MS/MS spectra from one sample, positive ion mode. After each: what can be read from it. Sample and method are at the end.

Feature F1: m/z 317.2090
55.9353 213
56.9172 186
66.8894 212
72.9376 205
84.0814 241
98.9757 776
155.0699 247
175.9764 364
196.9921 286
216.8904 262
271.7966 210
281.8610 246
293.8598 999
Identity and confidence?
Best ion formula, uncertain: C15H29N2O5+. A better scan would help confirm this. tR 1.0 min.

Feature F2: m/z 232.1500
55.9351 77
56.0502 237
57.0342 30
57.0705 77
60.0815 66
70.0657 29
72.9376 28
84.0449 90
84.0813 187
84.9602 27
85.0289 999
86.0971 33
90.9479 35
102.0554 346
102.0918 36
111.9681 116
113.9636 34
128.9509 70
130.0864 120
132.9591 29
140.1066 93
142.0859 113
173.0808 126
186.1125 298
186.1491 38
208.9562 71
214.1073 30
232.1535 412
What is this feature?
Low-mass fragments fit 84.0813 C5H10N+, 84.0449 C4H6NO+, 60.0815 C3H10N+, 57.0705 C4H9+, 56.0502 C3H6N+. Possible markers: 84.0813 (lysine or pipecolate immonium). tR 1.0 min.

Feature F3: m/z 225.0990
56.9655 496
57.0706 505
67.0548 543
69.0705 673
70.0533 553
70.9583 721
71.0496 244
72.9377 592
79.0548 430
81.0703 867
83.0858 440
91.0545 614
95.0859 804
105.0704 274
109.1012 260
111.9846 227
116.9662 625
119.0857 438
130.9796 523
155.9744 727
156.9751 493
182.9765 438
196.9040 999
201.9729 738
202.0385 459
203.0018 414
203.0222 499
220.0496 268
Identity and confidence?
Low-mass fragments fit 119.0857 C9H11+, 105.0704 C8H9+, 95.0859 C7H11+, 91.0545 C7H7+, 83.0858 C6H11+, 81.0703 C6H9+, 79.0548 C6H7+, 69.0705 C5H9+, 67.0548 C5H7+, 57.0706 C4H9+. Possible markers: 91.0545 (benzyl or tropylium). tR 1.0 min.

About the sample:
Species: Papio
Mass spectrometer: Q Exactive
Preparation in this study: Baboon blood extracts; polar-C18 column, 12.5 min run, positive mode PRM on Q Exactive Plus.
Material: blood
Method: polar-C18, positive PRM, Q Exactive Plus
Title: Massive UTEP BB Pos PRM 04192019
Accession: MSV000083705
